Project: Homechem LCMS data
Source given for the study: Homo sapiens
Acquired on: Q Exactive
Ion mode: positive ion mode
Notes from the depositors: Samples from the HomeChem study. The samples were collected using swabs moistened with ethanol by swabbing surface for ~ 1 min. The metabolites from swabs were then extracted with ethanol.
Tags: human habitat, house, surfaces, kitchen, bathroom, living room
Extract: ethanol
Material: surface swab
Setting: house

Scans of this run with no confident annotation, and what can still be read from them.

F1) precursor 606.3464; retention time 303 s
83.086	29	C6H11+
97.101	37	C7H13+
125.096	55	C8H13O+
153.091	18	C9H13O2+
175.096	21	C8H15O4+
189.112	54	C9H17O4+
213.112	42	C11H17O4+
227.127	100	C12H19O4+
383.206	39	C20H31O7+
397.221	23	C21H33O7+
401.216	42	C20H33O8+
415.232	22	C21H35O8+
553.298	23	C29H45O10+ loss of 2 H2O + NH3
571.309	18	C29H47O11+ loss of H2O + NH3
Result: Tentative composition C29H52NO12+.

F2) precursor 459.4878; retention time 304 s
81.070	2
83.049	3
99.080	3
101.060	8	C5H9O2+
111.044	17
129.054	11
147.065	4
212.237	2
215.127	6
227.127	16
230.247	100	C14H32NO+
245.138	1
441.247	5
Result: Tentative composition C28H63N2O2+. A better scan would help confirm this.

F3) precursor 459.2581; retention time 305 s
81.070	7	C6H9+
83.049	9	C5H7O+
99.080	10	C6H11O+
101.060	23	C5H9O2+
111.044	45	C6H7O2+
129.054	25	C6H9O3+
145.101	4	C11H13+
147.065	9	C6H11O4+
215.128	14	C11H19O4+
227.127	39	C12H19O4+
230.247	100
249.109	5
441.245	11
459.262	20	C23H39O9+ (precursor)
Result: Ion formula C23H39O9+; adduct and structure open.

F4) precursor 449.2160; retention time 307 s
83.049	7	C5H7O+
101.060	12	C5H9O2+
111.044	26	C6H7O2+
129.054	10	C6H9O3+
149.023	100	C8H5O3+
167.034	20	C8H7O4+
179.106	5	C11H15O2+
215.128	4	C11H19O4+
217.086	31	C13H13O3+
235.096	90	C13H15O4+
253.107	12	C13H17O5+
303.158	9	C18H23O4+
321.169	10	C18H25O5+
449.216	68	C24H33O8+ (precursor)
Result: Tentative composition C24H33O8+.

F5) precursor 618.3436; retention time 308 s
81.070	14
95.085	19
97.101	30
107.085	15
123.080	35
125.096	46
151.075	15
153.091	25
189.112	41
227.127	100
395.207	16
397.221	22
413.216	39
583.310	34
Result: Fragments with one fitting formula: 125.096 C8H13O+, 123.080 C8H11O+, 107.085 C8H11+, 97.101 C7H13+, 95.085 C7H11+, 81.070 C6H9+. Formula: undetermined. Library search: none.

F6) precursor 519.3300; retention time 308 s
83.049	7	C5H7O+
101.059	11	C5H9O2+
111.044	35	C6H7O2+
129.054	24	C6H9O3+
137.096	6	C9H13O+
147.065	10	C6H11O4+
165.090	9	C10H13O2+
215.127	32	C11H19O4+
269.174	12	C15H25O4+
301.203	8
403.244	10
429.247	26
501.311	7
519.332	100	C30H47O7+ (precursor)
Result: Tentative composition C30H47O7+.
Chance of each structure for C30H46O7 [M+H]+: Cucurbitacin F, CC(C)(O)C=CC(=O)C(C)(O)C1C(O)CC2(C)C3CC=C4C(CC(O)C(O)C4(C)C)C3(C)C(=O)CC12C, p=0.19; not listed, p=0.81

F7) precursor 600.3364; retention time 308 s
99.080	36	C6H11O+
101.060	54	C5H9O2+
111.044	96	C6H7O2+
129.054	65	C6H9O3+
149.023	92	C8H5O3+
167.034	41	C8H7O4+
215.128	33	C11H19O4+
227.127	80	C12H19O4+
235.096	69	C13H15O4+
253.107	58	C13H17O5+
351.180	85	C19H27O6+
461.216	32
479.227	53
565.300	100	C30H45O10+ loss of H2O + NH3
Result: Ion C30H50NO11+, likely [M+NH4]+ of C30H46O11; structure open. Likely class: Benzene and substituted derivatives.

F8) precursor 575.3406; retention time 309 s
83.086	22	C6H11+
97.101	71	C7H13+
107.085	19	C8H11+
125.096	100	C8H13O+
153.091	15	C9H13O2+
171.101	15	C9H15O3+
189.112	76	C9H17O4+
215.128	29	C11H19O4+
227.127	61	C12H19O4+
245.138	13	C12H21O5+
369.227	31	C20H33O6+
387.237	36	C20H35O7+
415.232	16	C21H35O8+
539.320	19	C29H47O9+ loss of 2 H2O
Result: Tentative composition C29H51O11+.

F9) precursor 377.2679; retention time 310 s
93.070	40	C7H9+
95.085	41	C7H11+
99.044	46	C5H7O2+
107.085	67	C8H11+
109.065	37	C7H9O+
119.085	47	C9H11+
121.101	40	C9H13+
123.080	43	C8H11O+
125.096	100	C8H13O+
127.111	42	C8H15O+
133.101	39	C10H13+
163.111	42	C11H15O+
189.127	45	C13H17O+
359.258	40	C23H35O3+ loss of H2O
Result: Tentative composition C23H37O4+. A better scan would help confirm this.

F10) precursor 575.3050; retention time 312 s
101.060	12	C5H9O2+
111.044	32	C6H7O2+
125.000	27
129.054	28	C6H9O3+
147.065	12	C6H11O4+
149.023	14	C8H5O3+
169.025	15
179.106	6	C11H15O2+
197.117	6	C11H17O3+
215.127	100	C11H19O4+
383.113	5
429.248	35	C22H37O8+
557.294	12	C28H45O11+ loss of H2O
575.309	11	C28H47O12+ (precursor)
Result: Ion C28H47O12+, likely [M+H]+ of C28H46O12; structure open.
Chance of each structure for C28H46O12 [M+H]+: CC(C)(COC(=O)CCCCC(=O)O)COC(=O)CCCCC(=O)OCC(C)(C)COC(=O)CCCCC(=O)O (in silico), p=0.22; not listed, p=0.78

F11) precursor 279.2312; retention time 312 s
81.070	100	C6H9+
85.101	26	C6H13+
93.070	26	C7H9+
95.085	87	C7H11+
99.080	20	C6H11O+
107.085	22	C8H11+
109.101	41	C8H13+
113.096	24	C7H13O+
121.101	21	C9H13+
123.117	21	C9H15+
133.101	23	C10H13+
135.117	21	C10H15+
147.117	24	C11H15+
279.231	97	C18H31O2+ (precursor)
Result: Probably FA 18:3, C18H30O2, as [M+H]+.

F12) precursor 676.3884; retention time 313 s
89.060	22	C4H9O2+
97.101	17	C7H13+
121.101	14	C9H13+
125.096	31	C8H13O+
149.023	15	C8H5O3+
163.111	12	C11H15O+
189.112	26	C9H17O4+
227.128	100	C12H19O4+
235.096	39	C13H15O4+
245.138	24	C12H21O5+
415.232	18	C21H35O8+
449.217	28
453.249	18	C24H37O8+
471.258	22	C24H39O9+
Result: Tentative composition C33H58NO13+. This ion alone may not settle the call.

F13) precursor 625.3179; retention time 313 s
97.101	4	C7H13+
107.085	1	C8H11+
125.096	7	C8H13O+
149.023	1	C8H5O3+
171.101	2	C9H15O3+
189.112	4	C9H17O4+
211.094	23	C9H16NaO4+
227.127	9	C12H19O4+
249.109	2	C12H18NaO4+
349.163	1	C19H25O6+
393.155	2
415.233	2	C21H35O8+
437.213	28	C21H34NaO8+
625.318	100	C30H50NaO12+ (precursor)
Result: Tentative composition C30H50NaO12+.

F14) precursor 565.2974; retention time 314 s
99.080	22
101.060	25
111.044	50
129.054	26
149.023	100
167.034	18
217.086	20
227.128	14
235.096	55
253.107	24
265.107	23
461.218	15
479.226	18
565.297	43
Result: Fragments with one fitting formula: 129.054 C6H9O3+, 111.044 C6H7O2+, 101.060 C5H9O2+, 99.080 C6H11O+. Formula candidates: C28H46NaO10+ 0.20. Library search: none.

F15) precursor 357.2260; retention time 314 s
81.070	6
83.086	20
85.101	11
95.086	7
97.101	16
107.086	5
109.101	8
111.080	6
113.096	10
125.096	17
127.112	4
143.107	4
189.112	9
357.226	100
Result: Fragments with one fitting formula: 143.107 C8H15O2+, 127.112 C8H15O+, 125.096 C8H13O+, 113.096 C7H13O+, 111.080 C7H11O+, 109.101 C8H13+, 107.086 C8H11+, 97.101 C7H13+, 95.086 C7H11+, 85.101 C6H13+, 83.086 C6H11+, 81.070 C6H9+. Formula: undetermined. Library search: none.

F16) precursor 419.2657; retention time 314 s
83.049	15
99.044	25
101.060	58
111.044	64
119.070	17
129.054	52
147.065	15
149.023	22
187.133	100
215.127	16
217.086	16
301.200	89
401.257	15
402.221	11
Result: Fragments with one fitting formula: 129.054 C6H9O3+, 119.070 C5H11O3+, 111.044 C6H7O2+, 101.060 C5H9O2+, 99.044 C5H7O2+, 83.049 C5H7O+. Formula: undetermined. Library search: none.

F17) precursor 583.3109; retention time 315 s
99.080	31	C6H11O+
101.060	34	C5H9O2+
111.044	73	C6H7O2+
129.054	44	C6H9O3+
149.023	100	C8H5O3+
167.034	31	C8H7O4+
217.086	24	C13H13O3+
227.127	55	C12H19O4+
235.096	94	C13H15O4+
253.107	31	C13H17O5+
265.107	28	C14H17O5+
351.180	54	C19H27O6+
479.227	42	C25H35O9+
565.300	85	C30H45O10+ loss of H2O
Result: Tentative composition C30H47O11+. This ion alone may not settle the call.

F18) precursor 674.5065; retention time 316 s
81.070	7	C6H9+
93.070	9	C7H9+
95.085	8	C7H11+
97.065	7	C6H9O+
99.080	12	C6H11O+
109.101	7	C8H13+
111.044	11	C6H7O2+
115.075	16	C6H11O2+
117.091	100	C6H13O2+
125.096	7	C8H13O+
175.133	42	C9H19O3+
189.112	7	C9H17O4+
227.127	20	C12H19O4+
233.174	8	C12H25O4+
Result: [M+NH4]+ of C33H68O12; a weak lead is PPG (11), CC(O)COC(C)COC(C)COC(C)COC(C)COC(C)COC(C)COC(C)COC(C)COC(C)COC(C)CO or something close to it. A better scan would help confirm this.
Chance of each structure for C33H68O12 [M+NH4]+: PPG (11), CC(O)COC(C)COC(C)COC(C)COC(C)COC(C)COC(C)COC(C)COC(C)COC(C)COC(C)CO, p=0.32; not listed, p=0.68

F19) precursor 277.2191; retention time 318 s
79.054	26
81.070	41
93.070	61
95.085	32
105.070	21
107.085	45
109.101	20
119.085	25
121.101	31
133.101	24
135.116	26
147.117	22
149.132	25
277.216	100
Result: Formula candidates: C15H33O2S+ 0.17. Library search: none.

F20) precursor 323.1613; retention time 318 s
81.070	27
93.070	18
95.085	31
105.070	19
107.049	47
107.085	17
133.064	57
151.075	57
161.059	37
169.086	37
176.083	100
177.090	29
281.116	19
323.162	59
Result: Fragments with one fitting formula: 169.086 C9H13O3+, 151.075 C9H11O2+, 107.085 C8H11+, 107.049 C7H7O+, 105.070 C8H9+, 95.085 C7H11+, 93.070 C7H9+, 81.070 C6H9+. Formula candidates: C14H28O6P+ 0.44; C19H24NaO3+ 0.12. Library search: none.

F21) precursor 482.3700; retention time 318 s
81.070	25	C6H9+
93.070	10	C7H9+
97.065	17	C6H9O+
99.080	42	C6H11O+
101.096	9	C6H13O+
107.085	9	C8H11+
115.075	47	C6H11O2+
117.091	22	C6H13O2+
149.023	21	C8H5O3+
157.122	100	C9H17O2+
183.175	12	C12H23O+
235.096	13
319.151	11
464.235	12
Result: Ion C24H52NO8+, likely [M+NH4]+ of C24H48O8; structure open.

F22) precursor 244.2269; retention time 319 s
81.070	13	C6H9+
83.085	11	C6H11+
85.101	32	C6H13+
95.085	34	C7H11+
97.101	6	C7H13+
109.101	25	C8H13+
123.117	6	C9H15+
183.174	14	C12H23O+ loss of C2H7NO
226.217	32	C14H28NO+ loss of H2O
227.200	100	C14H27O2+ loss of NH3
244.227	69	C14H30NO2+ (precursor)
Result: [M+H]+ of C14H29NO2; a weak lead is N-lauroylethanolamine, CCCCCCCCCCCC(=O)NCCO or something close to it.
Chance of each structure for C14H29NO2 [M+H]+: N-lauroylethanolamine, CCCCCCCCCCCC(=O)NCCO, p=0.52; N-(3-hydroxypropyl)undecanamide, CCCCCCCCCCC(=O)NCCCO, p=0.11; 2-aminoethyl dodecanoate, CCCCCCCCCCCC(=O)OCCN, p=0.05; not listed, p=0.32

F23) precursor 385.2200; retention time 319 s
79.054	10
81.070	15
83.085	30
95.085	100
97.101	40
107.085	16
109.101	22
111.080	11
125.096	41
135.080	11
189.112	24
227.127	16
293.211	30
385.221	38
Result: Fragments with one fitting formula: 135.080 C9H11O+, 125.096 C8H13O+, 111.080 C7H11O+, 109.101 C8H13+, 107.085 C8H11+, 97.101 C7H13+, 95.085 C7H11+, 83.085 C6H11+, 81.070 C6H9+, 79.054 C6H7+. Formula: undetermined. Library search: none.

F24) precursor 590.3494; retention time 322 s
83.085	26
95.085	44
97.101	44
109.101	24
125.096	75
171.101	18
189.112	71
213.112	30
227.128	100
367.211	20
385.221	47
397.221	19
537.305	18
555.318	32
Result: Fragments with one fitting formula: 171.101 C9H15O3+, 125.096 C8H13O+, 109.101 C8H13+, 97.101 C7H13+, 95.085 C7H11+, 83.085 C6H11+. Formula: undetermined. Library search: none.

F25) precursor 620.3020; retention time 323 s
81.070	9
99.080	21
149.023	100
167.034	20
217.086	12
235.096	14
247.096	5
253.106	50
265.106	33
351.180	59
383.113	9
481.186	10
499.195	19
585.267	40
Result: Fragments with one fitting formula: 99.080 C6H11O+, 81.070 C6H9+. Formula: undetermined. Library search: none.

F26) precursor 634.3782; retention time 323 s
97.101	47	C7H13+
121.101	20	C9H13+
125.096	65	C8H13O+
139.111	34	C9H15O+
189.112	62	C9H17O4+
203.127	34	C10H19O4+
227.127	100	C12H19O4+
241.143	60	C13H21O4+
397.221	33	C21H33O7+
411.237	63	C22H35O7+
415.232	34	C21H35O8+
429.247	59	C22H37O8+
581.329	29	C31H49O10+ loss of 2 H2O + NH3
599.339	32
Result: Tentative composition C31H56NO12+.

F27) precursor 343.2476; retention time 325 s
79.054	57	C6H7+
81.070	43	C6H9+
83.085	52	C6H11+
95.085	31	C7H11+
97.101	100	C7H13+
105.034	33	C7H5O+
107.085	71	C8H11+
109.101	44	C8H13+
121.101	22	C9H13+
125.096	70	C8H13O+
127.112	76	C8H15O+
149.132	29	C11H17+
189.127	60
343.248	87	C19H35O5+ (precursor)
Result: Tentative composition C19H35O5+.

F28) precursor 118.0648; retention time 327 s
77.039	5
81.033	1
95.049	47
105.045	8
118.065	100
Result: Tentative composition C8H8N+.

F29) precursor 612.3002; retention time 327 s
101.060	8	C5H9O2+
111.044	20	C6H7O2+
129.054	14	C6H9O3+
147.065	6	C6H11O4+
149.023	39	C8H5O3+
167.034	11	C8H7O4+
179.107	5	C11H15O2+
215.128	46	C11H19O4+
217.086	8	C13H13O3+
235.096	100	C13H15O4+
253.107	6	C13H17O5+
303.159	5	C18H23O4+
449.216	91	C24H33O8+
577.263	20	C30H41O11+ loss of H2O + NH3
Result: Tentative composition C30H46NO12+.
